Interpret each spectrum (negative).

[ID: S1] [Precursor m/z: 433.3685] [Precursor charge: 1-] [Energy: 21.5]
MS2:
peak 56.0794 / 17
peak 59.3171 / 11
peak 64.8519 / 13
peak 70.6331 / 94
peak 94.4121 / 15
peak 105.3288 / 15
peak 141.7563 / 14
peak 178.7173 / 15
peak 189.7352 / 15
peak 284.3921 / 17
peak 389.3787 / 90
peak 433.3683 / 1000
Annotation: Likely formula C28H50O3 ([M-H]-, ion C28H49O3-). Elutes at 18.9 min.

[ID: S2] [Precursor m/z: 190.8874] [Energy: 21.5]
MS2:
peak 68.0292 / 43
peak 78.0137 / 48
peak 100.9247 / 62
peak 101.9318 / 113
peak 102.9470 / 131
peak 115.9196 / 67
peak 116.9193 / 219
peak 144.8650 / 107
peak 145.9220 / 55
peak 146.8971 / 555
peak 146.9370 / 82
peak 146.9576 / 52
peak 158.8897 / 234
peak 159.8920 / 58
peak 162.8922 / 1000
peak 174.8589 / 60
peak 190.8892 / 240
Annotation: Likely inorganic or metal-containing ion. The spectrum may be mixed. Elutes at 18.9 min.

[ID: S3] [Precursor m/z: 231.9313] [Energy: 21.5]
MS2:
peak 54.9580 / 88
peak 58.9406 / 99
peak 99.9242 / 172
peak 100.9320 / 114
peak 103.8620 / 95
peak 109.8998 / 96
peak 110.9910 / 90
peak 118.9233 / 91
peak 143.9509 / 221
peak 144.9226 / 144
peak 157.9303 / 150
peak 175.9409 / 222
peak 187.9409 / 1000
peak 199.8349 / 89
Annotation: Likely inorganic or metal-containing ion. Elutes at 19.0 min.

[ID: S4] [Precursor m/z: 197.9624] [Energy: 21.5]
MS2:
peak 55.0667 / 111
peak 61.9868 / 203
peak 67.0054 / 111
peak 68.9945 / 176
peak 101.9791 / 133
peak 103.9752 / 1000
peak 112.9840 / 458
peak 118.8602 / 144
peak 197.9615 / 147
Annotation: Likely inorganic or metal-containing ion. Elutes at 19.0 min.

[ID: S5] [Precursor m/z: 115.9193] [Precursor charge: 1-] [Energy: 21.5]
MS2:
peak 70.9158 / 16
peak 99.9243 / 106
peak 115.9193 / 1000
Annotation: Likely inorganic or metal-containing ion. A better scan would help confirm this. Elutes at 19.0 min.

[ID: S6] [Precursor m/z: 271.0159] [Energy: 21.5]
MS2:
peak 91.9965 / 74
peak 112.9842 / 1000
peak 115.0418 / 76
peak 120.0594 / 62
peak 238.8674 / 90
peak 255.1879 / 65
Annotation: Likely inorganic or metal-containing ion. A better scan would help confirm this. Elutes at 19.0 min.

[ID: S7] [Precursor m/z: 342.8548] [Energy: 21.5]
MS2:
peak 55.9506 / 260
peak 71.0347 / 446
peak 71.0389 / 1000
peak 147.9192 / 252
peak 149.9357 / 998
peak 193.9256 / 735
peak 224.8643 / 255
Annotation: Likely inorganic or metal-containing ion. Elutes at 19.0 min.

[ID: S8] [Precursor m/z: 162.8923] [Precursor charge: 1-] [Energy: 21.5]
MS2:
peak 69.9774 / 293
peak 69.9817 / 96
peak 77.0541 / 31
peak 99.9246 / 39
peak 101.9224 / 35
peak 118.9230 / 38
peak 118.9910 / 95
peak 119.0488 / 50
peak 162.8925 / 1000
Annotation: Likely inorganic or metal-containing ion. A better scan would help confirm this. Elutes at 19.0 min.

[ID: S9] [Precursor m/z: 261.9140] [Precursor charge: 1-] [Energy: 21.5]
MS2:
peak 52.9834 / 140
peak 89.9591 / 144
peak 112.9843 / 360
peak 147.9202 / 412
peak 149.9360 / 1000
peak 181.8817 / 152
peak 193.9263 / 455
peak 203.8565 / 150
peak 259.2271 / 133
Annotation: Likely inorganic or metal-containing ion. Elutes at 19.0 min.

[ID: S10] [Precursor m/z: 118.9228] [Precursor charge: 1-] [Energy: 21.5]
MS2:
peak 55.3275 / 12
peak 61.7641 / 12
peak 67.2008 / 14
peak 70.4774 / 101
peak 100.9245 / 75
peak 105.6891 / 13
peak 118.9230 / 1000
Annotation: Likely inorganic or metal-containing ion. A better scan would help confirm this. Elutes at 19.0 min.

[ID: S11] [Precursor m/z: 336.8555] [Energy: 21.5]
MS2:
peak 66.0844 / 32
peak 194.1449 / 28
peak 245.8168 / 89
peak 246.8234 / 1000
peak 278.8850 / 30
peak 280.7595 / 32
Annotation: Likely inorganic or metal-containing ion. A better scan would help confirm this. Elutes at 19.0 min.

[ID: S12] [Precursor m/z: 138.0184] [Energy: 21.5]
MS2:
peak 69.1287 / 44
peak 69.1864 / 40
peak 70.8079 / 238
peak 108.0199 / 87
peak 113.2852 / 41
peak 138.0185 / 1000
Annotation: Likely inorganic or metal-containing ion. A better scan would help confirm this. Elutes at 19.0 min.

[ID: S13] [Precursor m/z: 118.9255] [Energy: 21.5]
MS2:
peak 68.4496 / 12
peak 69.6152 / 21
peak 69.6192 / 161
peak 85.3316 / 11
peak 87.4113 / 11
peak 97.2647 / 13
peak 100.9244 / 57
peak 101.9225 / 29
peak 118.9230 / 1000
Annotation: Likely inorganic or metal-containing ion. A better scan would help confirm this. Elutes at 19.0 min.

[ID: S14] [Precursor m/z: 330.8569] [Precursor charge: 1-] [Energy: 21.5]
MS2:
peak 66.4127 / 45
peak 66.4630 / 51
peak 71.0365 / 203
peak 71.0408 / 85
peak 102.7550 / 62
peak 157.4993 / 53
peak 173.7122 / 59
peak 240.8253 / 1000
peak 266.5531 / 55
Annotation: Likely inorganic or metal-containing ion. A better scan would help confirm this. Elutes at 19.0 min.

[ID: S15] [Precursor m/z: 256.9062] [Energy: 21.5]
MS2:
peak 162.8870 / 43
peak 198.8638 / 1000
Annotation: Likely inorganic or metal-containing ion. A better scan would help confirm this. Elutes at 19.0 min.

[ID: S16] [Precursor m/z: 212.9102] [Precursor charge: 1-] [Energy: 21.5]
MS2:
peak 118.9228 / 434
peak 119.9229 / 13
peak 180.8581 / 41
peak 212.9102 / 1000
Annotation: Likely inorganic or metal-containing ion. Elutes at 19.0 min.

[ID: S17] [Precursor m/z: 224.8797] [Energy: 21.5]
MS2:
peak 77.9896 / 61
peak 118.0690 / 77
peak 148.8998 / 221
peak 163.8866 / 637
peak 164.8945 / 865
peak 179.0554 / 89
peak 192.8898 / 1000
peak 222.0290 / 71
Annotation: Likely inorganic or metal-containing ion. Elutes at 19.0 min.

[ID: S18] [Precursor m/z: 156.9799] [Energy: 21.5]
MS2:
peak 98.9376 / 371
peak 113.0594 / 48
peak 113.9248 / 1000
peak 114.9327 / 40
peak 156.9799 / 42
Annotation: Likely inorganic or metal-containing ion. Elutes at 19.0 min.

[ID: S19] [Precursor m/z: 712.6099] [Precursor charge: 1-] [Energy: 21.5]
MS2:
peak 72.0324 / 36
peak 74.0689 / 63
peak 347.1770 / 41
peak 447.8195 / 44
peak 543.2272 / 47
peak 548.4550 / 41
peak 629.6890 / 45
peak 666.6039 / 1000 C41H80NO5- (CH2O2 lost)
peak 694.3387 / 48
Annotation: Ion formula probably C42H82NO7-. Class: Sphingolipids. Elutes at 19.0 min.

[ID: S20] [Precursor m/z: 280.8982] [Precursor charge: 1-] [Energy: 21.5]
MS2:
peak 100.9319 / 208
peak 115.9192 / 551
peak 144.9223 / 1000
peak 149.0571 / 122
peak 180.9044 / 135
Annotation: Likely inorganic or metal-containing ion. Elutes at 19.0 min.

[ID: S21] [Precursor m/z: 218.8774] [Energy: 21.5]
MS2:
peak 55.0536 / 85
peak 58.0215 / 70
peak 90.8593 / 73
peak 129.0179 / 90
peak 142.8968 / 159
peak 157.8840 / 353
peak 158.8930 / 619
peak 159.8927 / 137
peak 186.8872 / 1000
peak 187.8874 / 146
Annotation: Likely inorganic or metal-containing ion. Elutes at 19.0 min.

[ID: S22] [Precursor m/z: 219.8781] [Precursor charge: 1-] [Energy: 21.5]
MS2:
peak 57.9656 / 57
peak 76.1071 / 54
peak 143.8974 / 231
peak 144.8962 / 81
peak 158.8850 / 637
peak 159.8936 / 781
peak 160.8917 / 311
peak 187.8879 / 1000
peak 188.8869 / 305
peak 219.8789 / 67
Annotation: Likely inorganic or metal-containing ion. Elutes at 19.0 min.

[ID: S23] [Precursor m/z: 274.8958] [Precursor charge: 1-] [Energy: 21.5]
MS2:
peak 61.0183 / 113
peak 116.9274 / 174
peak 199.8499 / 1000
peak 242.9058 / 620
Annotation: Likely inorganic or metal-containing ion. Elutes at 19.1 min.

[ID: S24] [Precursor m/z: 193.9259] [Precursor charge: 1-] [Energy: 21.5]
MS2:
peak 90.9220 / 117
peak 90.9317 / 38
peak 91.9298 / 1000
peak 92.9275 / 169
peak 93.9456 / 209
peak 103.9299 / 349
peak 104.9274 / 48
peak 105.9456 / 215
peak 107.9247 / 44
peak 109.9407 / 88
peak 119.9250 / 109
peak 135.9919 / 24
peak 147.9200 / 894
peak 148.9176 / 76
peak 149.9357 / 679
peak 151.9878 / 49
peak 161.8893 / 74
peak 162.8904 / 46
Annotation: Likely inorganic or metal-containing ion. Elutes at 19.1 min.

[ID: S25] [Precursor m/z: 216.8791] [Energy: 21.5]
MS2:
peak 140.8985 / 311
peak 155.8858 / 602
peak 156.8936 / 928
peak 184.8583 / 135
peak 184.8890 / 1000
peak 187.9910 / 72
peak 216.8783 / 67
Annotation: Likely inorganic or metal-containing ion. Elutes at 19.1 min.

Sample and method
Organism: Solanum lycopersicum
Instrument: Thermo Q Exactive Plus Orbitrap
Run details: extract: isopropanol/chloroform/methanol lipid extraction; method: C30 reversed phase, negative mode; treatment: hypoxia (48 h waterlogging); strain: Moneymaker; material: roots; chromatography: Reversed phase; Thermo Accucore C30 (150 x 2.1mm,2.6um)
Study: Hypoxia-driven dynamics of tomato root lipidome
